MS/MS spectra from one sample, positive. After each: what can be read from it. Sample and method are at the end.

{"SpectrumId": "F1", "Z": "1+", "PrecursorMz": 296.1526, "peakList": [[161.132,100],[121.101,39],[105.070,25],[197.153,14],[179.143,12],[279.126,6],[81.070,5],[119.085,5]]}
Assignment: Tentative composition C12H26NO5S+. Eluted at 3.6 min.
Peak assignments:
  279.126 = C12H23O5S+ (NH3 lost)
  197.153 = C12H21O2+ (H5NO3S lost)
  161.132 = C12H17+
  119.085 = C9H11+
  105.070 = C8H9+
  81.070 = C6H9+

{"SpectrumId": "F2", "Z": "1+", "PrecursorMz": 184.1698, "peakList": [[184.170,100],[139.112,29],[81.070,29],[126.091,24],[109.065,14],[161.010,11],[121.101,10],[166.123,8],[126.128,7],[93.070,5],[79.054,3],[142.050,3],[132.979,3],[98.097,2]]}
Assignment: The ion is C11H22NO+. This scan alone may not settle the call. Eluted at 0.8 min.
Peak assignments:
  184.170 = C11H22NO+ (precursor)
  139.112 = C9H15O+ (C2H7N lost)
  126.128 = C8H16N+ (C3H6O lost)
  126.091 = C7H12NO+ (C4H10 lost)
  98.097 = C6H12N+ (C5H10O lost)
  93.070 = C7H9+ (C4H13NO lost)
  81.070 = C6H9+
  79.054 = C6H7+

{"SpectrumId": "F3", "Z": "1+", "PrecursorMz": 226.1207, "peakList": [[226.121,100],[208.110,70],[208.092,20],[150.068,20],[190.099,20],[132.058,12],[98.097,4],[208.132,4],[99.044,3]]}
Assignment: Losses from the precursor: H2O to 208.110, 2 H2O to 190.099. Formula candidates: C8H21NO4P+ (72% of fragment height). Top candidate: [M+H]+ of C8H20NO4P. Under C8H21NO4P+: peaks explained: 208.110 C8H19NO3P+, 98.097 C6H12N+. Eluted at 0.9 min.

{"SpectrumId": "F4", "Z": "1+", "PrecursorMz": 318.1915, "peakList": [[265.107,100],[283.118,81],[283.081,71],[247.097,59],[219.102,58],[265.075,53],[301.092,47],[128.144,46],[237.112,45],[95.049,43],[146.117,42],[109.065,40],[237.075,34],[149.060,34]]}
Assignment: Likely calcium adduct ion: CaC10H31N4O3Na+. Eluted at 0.8 min.

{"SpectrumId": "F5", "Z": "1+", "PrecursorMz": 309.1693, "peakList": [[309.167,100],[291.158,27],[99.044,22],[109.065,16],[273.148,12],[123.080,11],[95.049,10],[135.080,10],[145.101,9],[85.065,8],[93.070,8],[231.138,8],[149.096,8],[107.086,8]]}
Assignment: Losses from the precursor: H2O to 291.158, 2 H2O to 273.148. Low-mass fragments fit 109.065 C7H9O+, 107.086 C8H11+, 99.044 C5H7O2+, 95.049 C6H7O+, 93.070 C7H9+, 85.065 C5H9O+. Eluted at 4.9 min.

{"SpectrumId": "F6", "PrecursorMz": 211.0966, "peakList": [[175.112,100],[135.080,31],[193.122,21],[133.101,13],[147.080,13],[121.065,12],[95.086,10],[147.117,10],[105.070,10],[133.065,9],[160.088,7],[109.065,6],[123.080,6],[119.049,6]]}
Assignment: The ion is C11H15O4+. Eluted at 2.6 min.

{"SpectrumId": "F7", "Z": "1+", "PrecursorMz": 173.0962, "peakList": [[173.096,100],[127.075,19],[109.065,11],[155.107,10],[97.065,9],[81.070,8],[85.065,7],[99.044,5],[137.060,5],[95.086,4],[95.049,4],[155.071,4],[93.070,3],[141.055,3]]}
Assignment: Tentative composition C12H13O+. Possibly formed in the source. Eluted at 2.6 min.

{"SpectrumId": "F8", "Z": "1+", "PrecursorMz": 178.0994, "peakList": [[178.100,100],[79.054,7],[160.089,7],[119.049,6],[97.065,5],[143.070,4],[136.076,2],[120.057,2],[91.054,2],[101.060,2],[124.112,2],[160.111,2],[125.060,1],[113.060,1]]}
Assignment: Tentative composition C8H17ClNO+. The call may need more than this one scan. Eluted at 1.0 min.
Ranked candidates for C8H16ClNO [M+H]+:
  8-chlorooctanamide, NC(=O)CCCCCCCCl (28%)
  other (72%)
Peak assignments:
  178.100 = C8H17ClNO+ (precursor)
  160.089 = C8H15ClN+ (H2O lost)
  124.112 = C8H14N+ (H3ClO lost)
  120.057 = C5H11ClN+ (C3H6O lost)
  97.065 = C6H9O+ (C2H8ClN lost)
  79.054 = C6H7+ (C2H10ClNO lost)

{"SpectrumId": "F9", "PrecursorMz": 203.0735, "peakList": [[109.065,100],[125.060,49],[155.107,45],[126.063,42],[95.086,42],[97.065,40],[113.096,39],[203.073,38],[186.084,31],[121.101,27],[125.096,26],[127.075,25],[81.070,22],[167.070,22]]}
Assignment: Tentative composition C9H15O3S+. Possibly formed in the source. Eluted at 2.0 min.
Peak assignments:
  203.073 = C9H15O3S+ (precursor)
  167.070 = C9H11O3+ (H4S lost)
  155.107 = C9H15O2+ (OS lost)
  125.060 = C7H9O2+ (C2H6OS lost)
  113.096 = C7H13O+ (C2H2O2S lost)
  109.065 = C7H9O+ (C2H6O2S lost)
  97.065 = C6H9O+
  95.086 = C7H11+
  81.070 = C6H9+

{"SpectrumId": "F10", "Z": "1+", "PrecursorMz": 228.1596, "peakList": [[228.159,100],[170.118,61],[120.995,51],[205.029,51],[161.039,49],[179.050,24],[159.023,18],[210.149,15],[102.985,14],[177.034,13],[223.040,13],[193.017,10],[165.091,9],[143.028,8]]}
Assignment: The ion is C12H22NO3+. This scan alone may not settle the call. Much of the strong signal is not assigned to this ion. Eluted at 1.1 min.

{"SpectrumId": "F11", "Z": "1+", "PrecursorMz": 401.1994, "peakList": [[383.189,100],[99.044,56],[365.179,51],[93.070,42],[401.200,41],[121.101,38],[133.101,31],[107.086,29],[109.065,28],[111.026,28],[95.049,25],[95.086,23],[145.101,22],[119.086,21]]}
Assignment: C20H33O6S+; most likely C20H32O6S as [M+H]+. No structure assigned. Eluted at 4.6 min.
Peak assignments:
  401.200 = C20H33O6S+ (precursor)
  383.189 = C20H31O5S+ (H2O lost)
  365.179 = C20H29O4S+ (2 H2O lost)
  119.086 = C9H11+
  111.026 = C6H7S+
  109.065 = C7H9O+
  107.086 = C8H11+
  99.044 = C5H7O2+
  95.086 = C7H11+
  95.049 = C6H7O+
  93.070 = C7H9+

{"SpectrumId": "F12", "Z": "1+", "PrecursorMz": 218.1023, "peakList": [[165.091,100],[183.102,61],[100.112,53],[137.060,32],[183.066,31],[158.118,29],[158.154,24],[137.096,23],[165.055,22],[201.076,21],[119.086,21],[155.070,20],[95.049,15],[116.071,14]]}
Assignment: Tentative composition C9H16NO5+. Eluted at 1.9 min.
Peak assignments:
  201.076 = C9H13O5+ (NH3 lost)
  183.066 = C9H11O4+ (H2O + NH3 lost)
  165.055 = C9H9O3+ (2 H2O + NH3 lost)
  155.070 = C8H11O3+ (CH5NO2 lost)
  137.060 = C8H9O2+ (CH7NO3 lost)
  95.049 = C6H7O+

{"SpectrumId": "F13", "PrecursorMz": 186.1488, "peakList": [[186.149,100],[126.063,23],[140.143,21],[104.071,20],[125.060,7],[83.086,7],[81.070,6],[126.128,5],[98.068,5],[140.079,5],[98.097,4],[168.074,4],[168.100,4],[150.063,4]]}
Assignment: C10H20NO2+; most likely C10H19NO2 as [M+H]+. No structure assigned. Eluted at 2.0 min.
Peak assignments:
  186.149 = C10H20NO2+ (precursor)
  140.143 = C9H18N+ (CH2O2 lost)
  126.128 = C8H16N+ (C2H4O2 lost)
  104.071 = C4H10NO2+ (C6H10 lost)
  98.097 = C6H12N+ (C4H8O2 lost)
  83.086 = C6H11+
  81.070 = C6H9+

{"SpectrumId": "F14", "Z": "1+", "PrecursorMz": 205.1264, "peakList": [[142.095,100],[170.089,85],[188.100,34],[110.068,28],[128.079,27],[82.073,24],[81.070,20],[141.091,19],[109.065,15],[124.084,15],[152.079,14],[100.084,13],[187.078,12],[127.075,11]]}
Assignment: The ion is C9H18NO4+. What was isolated is the M+1 isotope of that ion. Eluted at 2.3 min.

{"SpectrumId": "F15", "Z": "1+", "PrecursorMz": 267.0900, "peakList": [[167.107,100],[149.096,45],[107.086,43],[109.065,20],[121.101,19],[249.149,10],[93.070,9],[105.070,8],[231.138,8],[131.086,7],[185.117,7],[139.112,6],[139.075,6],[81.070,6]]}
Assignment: Tentative composition C10H19O6S+. Another ion of the same compound would help confirm this. Eluted at 2.4 min.
Peak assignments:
  185.117 = C10H17O3+ (H2O3S lost)
  139.112 = C9H15O+
  139.075 = C8H11O2+
  109.065 = C7H9O+
  107.086 = C8H11+
  105.070 = C8H9+
  93.070 = C7H9+
  81.070 = C6H9+

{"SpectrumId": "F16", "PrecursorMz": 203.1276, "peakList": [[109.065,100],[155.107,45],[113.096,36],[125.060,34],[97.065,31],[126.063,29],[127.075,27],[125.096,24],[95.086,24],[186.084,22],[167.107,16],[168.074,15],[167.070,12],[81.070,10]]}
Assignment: C10H19O4+; most likely C10H18O4 as [M+H]+. No structure assigned. Eluted at 2.3 min.
Peak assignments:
  155.107 = C9H15O2+ (CH4O2 lost)
  125.060 = C7H9O2+ (C3H10O2 lost)
  113.096 = C7H13O+ (C3H6O3 lost)
  109.065 = C7H9O+ (C3H10O3 lost)
  97.065 = C6H9O+
  95.086 = C7H11+
  81.070 = C6H9+

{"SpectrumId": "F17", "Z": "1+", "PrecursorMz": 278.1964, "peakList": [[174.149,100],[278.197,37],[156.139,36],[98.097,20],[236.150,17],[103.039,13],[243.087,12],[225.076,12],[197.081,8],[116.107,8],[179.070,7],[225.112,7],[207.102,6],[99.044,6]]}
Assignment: C13H28NO5+; most likely C13H27NO5 as [M+H]+. No structure assigned. Eluted at 1.1 min.
Peak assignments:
  278.197 = C13H28NO5+ (precursor)
  236.150 = C10H22NO5+ (C3H6 lost)
  174.149 = C9H20NO2+
  156.139 = C9H18NO+
  116.107 = C6H14NO+
  103.039 = C4H7O3+
  99.044 = C5H7O2+
  98.097 = C6H12N+

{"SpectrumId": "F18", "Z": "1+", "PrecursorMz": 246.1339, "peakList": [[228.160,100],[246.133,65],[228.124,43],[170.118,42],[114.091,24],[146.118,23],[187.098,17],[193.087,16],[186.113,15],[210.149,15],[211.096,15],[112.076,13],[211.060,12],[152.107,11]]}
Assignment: Tentative composition C11H20NO5+. Eluted at 0.9 min.
Peak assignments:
  246.133 = C11H20NO5+ (precursor)
  228.124 = C11H18NO4+ (H2O lost)
  211.096 = C11H15O4+ (H2O + NH3 lost)
  193.087 = C11H13O3+ (2 H2O + NH3 lost)
  186.113 = C9H16NO3+ (C2H4O2 lost)
  170.118 = C9H16NO2+ (C2H4O3 lost)
  152.107 = C9H14NO+ (C2H6O4 lost)
  146.118 = C7H16NO2+
  114.091 = C6H12NO+
  112.076 = C6H10NO+

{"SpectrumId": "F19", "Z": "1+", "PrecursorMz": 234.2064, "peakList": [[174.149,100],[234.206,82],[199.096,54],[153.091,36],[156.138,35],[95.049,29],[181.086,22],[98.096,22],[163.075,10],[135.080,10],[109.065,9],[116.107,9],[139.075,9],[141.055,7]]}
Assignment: C12H28NO3+; most likely C12H27NO3 as [M+H]+. No structure assigned. Eluted at 2.5 min.
Peak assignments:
  234.206 = C12H28NO3+ (precursor)
  174.149 = C9H20NO2+ (C3H8O lost)
  156.138 = C9H18NO+ (C3H10O2 lost)
  116.107 = C6H14NO+
  109.065 = C7H9O+
  98.096 = C6H12N+
  95.049 = C6H7O+

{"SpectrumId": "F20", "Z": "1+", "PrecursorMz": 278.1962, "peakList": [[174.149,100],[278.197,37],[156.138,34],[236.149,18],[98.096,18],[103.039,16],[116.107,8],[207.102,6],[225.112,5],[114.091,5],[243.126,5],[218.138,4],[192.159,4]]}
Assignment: C13H28NO5+; most likely C13H27NO5 as [M+H]+. No structure assigned. Eluted at 2.6 min.
Peak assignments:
  278.197 = C13H28NO5+ (precursor)
  236.149 = C10H22NO5+ (C3H6 lost)
  218.138 = C10H20NO4+ (C3H8O lost)
  192.159 = C9H22NO3+ (C4H6O2 lost)
  174.149 = C9H20NO2+
  156.138 = C9H18NO+
  116.107 = C6H14NO+
  114.091 = C6H12NO+
  103.039 = C4H7O3+
  98.096 = C6H12N+

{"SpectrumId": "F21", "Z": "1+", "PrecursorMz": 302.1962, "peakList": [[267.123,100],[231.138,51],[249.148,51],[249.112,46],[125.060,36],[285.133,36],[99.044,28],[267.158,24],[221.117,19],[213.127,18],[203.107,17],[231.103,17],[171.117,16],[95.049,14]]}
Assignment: C15H28NO5+; most likely C15H24O5 as [M+NH4]+. No structure assigned. Eluted at 4.0 min.
Peak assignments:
  267.158 = C15H23O4+ (H2O + NH3 lost)
  249.148 = C15H21O3+ (2 H2O + NH3 lost)
  231.138 = C15H19O2+ (H9NO3 lost)
  221.117 = C13H17O3+ (C2H11NO2 lost)
  213.127 = C15H17O+ (H11NO4 lost)
  203.107 = C13H15O2+ (C2H13NO3 lost)
  171.117 = C13H15+
  125.060 = C7H9O2+
  99.044 = C5H7O2+
  95.049 = C6H7O+

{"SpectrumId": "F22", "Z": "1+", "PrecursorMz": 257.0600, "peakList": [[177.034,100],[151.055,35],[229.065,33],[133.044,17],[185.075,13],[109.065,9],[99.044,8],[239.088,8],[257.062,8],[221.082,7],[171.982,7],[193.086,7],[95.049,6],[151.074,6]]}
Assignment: Losses from the precursor: CO to 229.065. Low-mass fragments fit 151.055 C12H7+, 109.065 C7H9O+, 99.044 C5H7O2+, 95.049 C6H7O+. Eluted at 1.3 min.

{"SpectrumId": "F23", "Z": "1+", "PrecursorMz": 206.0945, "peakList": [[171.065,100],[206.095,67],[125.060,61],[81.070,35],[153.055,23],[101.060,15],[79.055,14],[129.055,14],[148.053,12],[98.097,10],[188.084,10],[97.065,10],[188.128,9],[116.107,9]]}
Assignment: Low-mass fragments fit 153.055 C8H9O3+, 125.060 C7H9O2+, 116.107 C6H14NO+, 101.060 C5H9O2+, 98.097 C6H12N+, 97.065 C6H9O+, 81.070 C6H9+, 79.055 C6H7+. Eluted at 0.9 min.

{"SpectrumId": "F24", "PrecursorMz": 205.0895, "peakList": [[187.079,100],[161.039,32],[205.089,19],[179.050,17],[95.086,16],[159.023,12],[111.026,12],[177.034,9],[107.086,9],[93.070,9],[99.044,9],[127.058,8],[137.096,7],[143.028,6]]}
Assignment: Tentative composition C9H17O3S+. Eluted at 1.4 min.
Peak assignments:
  205.089 = C9H17O3S+ (precursor)
  187.079 = C9H15O2S+ (H2O lost)
  127.058 = C7H11S+ (C2H6O3 lost)
  111.026 = C6H7S+ (C3H10O3 lost)
  107.086 = C8H11+ (CH6O3S lost)
  99.044 = C5H7O2+
  95.086 = C7H11+
  93.070 = C7H9+

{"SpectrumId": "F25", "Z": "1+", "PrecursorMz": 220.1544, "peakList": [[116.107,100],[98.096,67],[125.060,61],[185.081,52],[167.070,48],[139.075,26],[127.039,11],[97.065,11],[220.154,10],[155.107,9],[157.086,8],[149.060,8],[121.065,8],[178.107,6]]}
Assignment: Tentative composition C10H22NO4+. Eluted at 2.4 min.
Peak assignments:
  220.154 = C10H22NO4+ (precursor)
  178.107 = C7H16NO4+ (C3H6 lost)
  157.086 = C8H13O3+ (C2H9NO lost)
  155.107 = C9H15O2+ (CH7NO2 lost)
  139.075 = C8H11O2+ (C2H11NO2 lost)
  125.060 = C7H9O2+ (C3H13NO2 lost)
  116.107 = C6H14NO+
  98.096 = C6H12N+
  97.065 = C6H9O+

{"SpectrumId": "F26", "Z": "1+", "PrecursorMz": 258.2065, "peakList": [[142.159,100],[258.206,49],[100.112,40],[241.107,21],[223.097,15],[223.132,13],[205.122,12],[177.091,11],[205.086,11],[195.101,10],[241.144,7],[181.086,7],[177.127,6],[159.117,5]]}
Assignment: C14H28NO3+; most likely C14H27NO3 as [M+H]+. No structure assigned. Eluted at 4.1 min.
Peak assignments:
  258.206 = C14H28NO3+ (precursor)
  177.127 = C12H17O+ (C2H11NO2 lost)
  142.159 = C9H20N+
  100.112 = C6H14N+

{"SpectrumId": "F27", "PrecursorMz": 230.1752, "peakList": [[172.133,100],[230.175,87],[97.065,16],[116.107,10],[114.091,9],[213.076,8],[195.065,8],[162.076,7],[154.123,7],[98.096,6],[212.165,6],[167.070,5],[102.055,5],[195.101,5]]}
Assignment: C12H24NO3+; most likely C12H23NO3 as [M+H]+. No structure assigned. Eluted at 1.5 min.
Peak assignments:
  230.175 = C12H24NO3+ (precursor)
  212.165 = C12H22NO2+ (H2O lost)
  172.133 = C9H18NO2+ (C3H6O lost)
  154.123 = C9H16NO+ (C3H8O2 lost)
  116.107 = C6H14NO+
  114.091 = C6H12NO+
  102.055 = C4H8NO2+
  98.096 = C6H12N+
  97.065 = C6H9O+

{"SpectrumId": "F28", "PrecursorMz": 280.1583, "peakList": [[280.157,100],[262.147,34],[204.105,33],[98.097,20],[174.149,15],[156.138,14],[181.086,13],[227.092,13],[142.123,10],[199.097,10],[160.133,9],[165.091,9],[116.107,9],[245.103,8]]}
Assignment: Losses from the precursor: H2O to 262.147. Formula candidates: C12H26NO4S+ (66% of fragment height). Top candidate: [M+H]+ of C12H25NO4S. Under C12H26NO4S+: fragments: 262.147 C12H24NO3S+, 204.105 C9H18NO2S+, 174.149 C9H20NO2+, 160.133 C8H18NO2+, 156.138 C9H18NO+, 142.123 C8H16NO+, 116.107 C6H14NO+, 98.097 C6H12N+. Eluted at 1.2 min.

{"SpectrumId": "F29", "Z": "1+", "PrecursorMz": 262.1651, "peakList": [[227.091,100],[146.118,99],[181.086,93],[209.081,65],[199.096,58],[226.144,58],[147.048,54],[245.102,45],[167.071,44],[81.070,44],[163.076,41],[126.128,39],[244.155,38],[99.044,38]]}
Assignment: Tentative composition C12H24NO5+. Eluted at 0.8 min.
Peak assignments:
  244.155 = C12H22NO4+ (H2O lost)
  226.144 = C12H20NO3+ (2 H2O lost)
  199.096 = C10H15O4+ (C2H9NO lost)
  181.086 = C10H13O3+ (C2H11NO2 lost)
  167.071 = C9H11O3+ (C3H13NO2 lost)
  163.076 = C10H11O2+ (C2H13NO3 lost)
  146.118 = C7H16NO2+
  126.128 = C8H16N+
  99.044 = C5H7O2+
  81.070 = C6H9+

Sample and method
Source given for the study: environmental samples
Mass spectrometer: Q Exactive
Study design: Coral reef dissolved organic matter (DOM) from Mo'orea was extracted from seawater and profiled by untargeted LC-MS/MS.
Material: seawater DOM (PPL extract)
Setting: coral reef, Mo'orea
Method: Q Exactive LC-MS/MS, PPL extract
Project: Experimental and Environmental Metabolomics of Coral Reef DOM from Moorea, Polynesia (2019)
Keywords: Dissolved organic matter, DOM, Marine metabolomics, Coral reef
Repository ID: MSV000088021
